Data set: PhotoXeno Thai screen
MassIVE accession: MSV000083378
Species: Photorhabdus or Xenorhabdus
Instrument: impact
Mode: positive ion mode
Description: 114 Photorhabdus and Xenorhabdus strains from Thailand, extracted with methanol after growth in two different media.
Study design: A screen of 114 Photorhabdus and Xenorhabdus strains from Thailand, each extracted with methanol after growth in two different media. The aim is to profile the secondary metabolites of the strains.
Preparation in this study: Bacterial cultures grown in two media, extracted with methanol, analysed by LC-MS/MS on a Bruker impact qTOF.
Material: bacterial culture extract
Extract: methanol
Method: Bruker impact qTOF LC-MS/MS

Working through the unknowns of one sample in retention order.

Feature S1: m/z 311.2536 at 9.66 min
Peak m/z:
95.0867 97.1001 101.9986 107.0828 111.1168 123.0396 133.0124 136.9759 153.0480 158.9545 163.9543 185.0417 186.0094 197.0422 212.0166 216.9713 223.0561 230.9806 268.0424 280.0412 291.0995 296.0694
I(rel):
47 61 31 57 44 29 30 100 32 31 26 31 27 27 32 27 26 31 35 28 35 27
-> Fragments with one fitting formula: 111.1168 C8H15+, 97.1001 C7H13+, 95.0867 C7H11+. No confident formula. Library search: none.

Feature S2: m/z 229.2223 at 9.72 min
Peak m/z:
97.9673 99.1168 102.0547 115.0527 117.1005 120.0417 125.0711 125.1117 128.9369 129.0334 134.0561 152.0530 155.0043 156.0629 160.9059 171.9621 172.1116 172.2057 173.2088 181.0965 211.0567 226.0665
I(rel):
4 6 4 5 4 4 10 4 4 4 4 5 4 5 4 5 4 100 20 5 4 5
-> No confident formula. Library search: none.

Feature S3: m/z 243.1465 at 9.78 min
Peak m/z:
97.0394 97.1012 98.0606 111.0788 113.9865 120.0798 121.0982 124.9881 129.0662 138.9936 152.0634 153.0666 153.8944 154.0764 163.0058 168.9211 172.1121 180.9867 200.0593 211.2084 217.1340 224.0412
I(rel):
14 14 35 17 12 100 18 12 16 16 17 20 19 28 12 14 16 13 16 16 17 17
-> Candidate ion formulas, none certain: C15H19N2O+ 0.83. The first would be C15H18N2O as [M+H]+. Assuming C15H19N2O+: fragment formulas: 217.1340 C13H17N2O+, 172.1121 C12H14N+, 120.0798 C8H10N+, 111.0788 C7H11O+, 98.0606 C5H8NO+, 97.1012 C7H13+, 97.0394 C4H5N2O+. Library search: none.

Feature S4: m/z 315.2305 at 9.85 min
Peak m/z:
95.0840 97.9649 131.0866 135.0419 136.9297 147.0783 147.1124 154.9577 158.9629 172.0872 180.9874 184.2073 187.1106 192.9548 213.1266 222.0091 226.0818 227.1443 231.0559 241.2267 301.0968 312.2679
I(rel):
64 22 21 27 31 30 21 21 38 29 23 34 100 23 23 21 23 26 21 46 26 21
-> Tentative composition C21H31O2+. Some main peaks are unassigned, so the spectrum may be mixed.

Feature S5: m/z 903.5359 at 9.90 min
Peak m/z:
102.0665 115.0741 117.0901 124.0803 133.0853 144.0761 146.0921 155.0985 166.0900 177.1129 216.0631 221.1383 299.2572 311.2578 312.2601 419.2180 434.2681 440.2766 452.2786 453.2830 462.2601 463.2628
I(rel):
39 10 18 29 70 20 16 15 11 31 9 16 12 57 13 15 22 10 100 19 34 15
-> Tentative composition C42H85N2O14P2+.
Fragment ions: 117.0901 C6H13O2+; 115.0741 C6H11O2+

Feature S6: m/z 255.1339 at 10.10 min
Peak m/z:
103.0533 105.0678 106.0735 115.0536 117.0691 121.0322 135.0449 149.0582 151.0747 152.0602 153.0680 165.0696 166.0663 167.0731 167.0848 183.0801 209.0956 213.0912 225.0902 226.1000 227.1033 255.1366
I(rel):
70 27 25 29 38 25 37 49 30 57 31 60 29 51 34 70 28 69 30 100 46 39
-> Candidate ion formulas, none certain: C17H19O2+ 0.41. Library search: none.

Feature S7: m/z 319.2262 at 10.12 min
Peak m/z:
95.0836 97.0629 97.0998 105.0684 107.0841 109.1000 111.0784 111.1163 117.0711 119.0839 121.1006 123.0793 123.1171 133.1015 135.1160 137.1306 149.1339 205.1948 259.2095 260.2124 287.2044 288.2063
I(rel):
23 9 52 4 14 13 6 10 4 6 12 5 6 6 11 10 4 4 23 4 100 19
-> Fragments with one fitting formula: 123.1171 C9H15+, 111.1163 C8H15+, 97.0998 C7H13+. Candidate ion formulas, none certain: C17H35O3S+ 0.45. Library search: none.

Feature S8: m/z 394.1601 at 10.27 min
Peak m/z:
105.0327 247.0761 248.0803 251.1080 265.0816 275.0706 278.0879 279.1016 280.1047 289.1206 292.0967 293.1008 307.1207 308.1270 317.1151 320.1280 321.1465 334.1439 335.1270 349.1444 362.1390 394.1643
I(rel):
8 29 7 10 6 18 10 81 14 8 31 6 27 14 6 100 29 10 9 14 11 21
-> Candidate ion formulas, none certain: C23H24NO5+ 0.29. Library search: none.

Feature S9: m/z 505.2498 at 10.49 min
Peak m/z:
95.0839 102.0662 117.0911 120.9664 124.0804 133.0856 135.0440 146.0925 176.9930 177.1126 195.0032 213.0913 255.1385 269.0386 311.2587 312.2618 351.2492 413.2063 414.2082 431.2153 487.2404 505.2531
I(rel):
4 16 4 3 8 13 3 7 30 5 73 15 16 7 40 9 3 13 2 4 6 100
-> C22H43NaO9P+; most likely C22H43O9P as [M+Na]+. No structure assigned.
Fragment ions: 505.2531 precursor; 487.2404 C22H41NaO8P+ (H2O lost); 311.2587 C19H35O3+ (C3H8NaO6P lost); 255.1385 C17H19O2+; 213.0913 C14H13O2+; 135.0440 C8H7O2+; 117.0911 C6H13O2+

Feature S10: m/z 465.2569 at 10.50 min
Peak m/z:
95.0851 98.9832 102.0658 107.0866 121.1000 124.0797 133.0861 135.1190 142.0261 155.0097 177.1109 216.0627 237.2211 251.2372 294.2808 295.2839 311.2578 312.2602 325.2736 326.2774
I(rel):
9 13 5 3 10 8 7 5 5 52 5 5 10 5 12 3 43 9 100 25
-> Tentative composition C22H42O8P+.
Fragment ions: 325.2736 C20H37O3+ (C2H5O5P lost); 311.2578 C19H35O3+ (C3H7O5P lost); 251.2372 C17H31O+; 237.2211 C16H29O+; 155.0097 C3H8O5P+; 121.1000 C9H13+; 98.9832 H4O4P+; 95.0851 C7H11+

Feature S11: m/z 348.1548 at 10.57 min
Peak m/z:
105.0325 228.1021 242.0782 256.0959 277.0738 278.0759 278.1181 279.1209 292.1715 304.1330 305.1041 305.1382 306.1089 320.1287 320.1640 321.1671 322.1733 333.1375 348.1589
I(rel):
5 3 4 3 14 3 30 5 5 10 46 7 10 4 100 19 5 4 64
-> Candidate ion formulas, none certain: C22H22NO3+ 0.17. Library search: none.

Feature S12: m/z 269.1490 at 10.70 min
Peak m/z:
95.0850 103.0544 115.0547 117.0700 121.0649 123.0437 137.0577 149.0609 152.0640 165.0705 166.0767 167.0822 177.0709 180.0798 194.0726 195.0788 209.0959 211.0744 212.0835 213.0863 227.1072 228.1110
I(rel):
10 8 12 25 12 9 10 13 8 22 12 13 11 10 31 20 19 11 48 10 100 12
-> Candidate ion formulas, none certain: C18H21O2+ 0.25. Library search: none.

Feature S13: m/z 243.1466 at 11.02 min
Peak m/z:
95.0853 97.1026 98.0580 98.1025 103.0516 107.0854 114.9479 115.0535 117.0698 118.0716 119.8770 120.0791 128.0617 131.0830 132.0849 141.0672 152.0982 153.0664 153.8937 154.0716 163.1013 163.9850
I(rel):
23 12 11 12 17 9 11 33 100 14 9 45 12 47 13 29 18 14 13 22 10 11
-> Candidate ion formulas, none certain: C15H19N2O+ 0.71. The first would be C15H18N2O as [M+H]+. Assuming C15H19N2O+: main product ions: 141.0672 C11H9+, 131.0830 C10H11+, 120.0791 C8H10N+, 117.0698 C9H9+, 115.0535 C9H7+, 107.0854 C8H11+, 98.0580 C5H8NO+, 95.0853 C7H11+. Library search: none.

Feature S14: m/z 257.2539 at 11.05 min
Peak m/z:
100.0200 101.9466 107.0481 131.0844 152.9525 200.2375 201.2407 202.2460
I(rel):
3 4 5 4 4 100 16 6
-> C15H33N2O+; most likely C15H32N2O as [M+H]+. No structure assigned. A better scan would help confirm this.
Fragment ions: 200.2375 C13H30N+ (C2H3NO lost)

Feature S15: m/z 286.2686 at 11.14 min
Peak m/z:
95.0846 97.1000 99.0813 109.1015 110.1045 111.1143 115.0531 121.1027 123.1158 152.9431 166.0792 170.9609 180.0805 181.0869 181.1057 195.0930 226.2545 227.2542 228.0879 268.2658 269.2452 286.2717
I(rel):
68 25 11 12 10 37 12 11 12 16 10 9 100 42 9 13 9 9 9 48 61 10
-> Tentative composition C17H36NO2+.
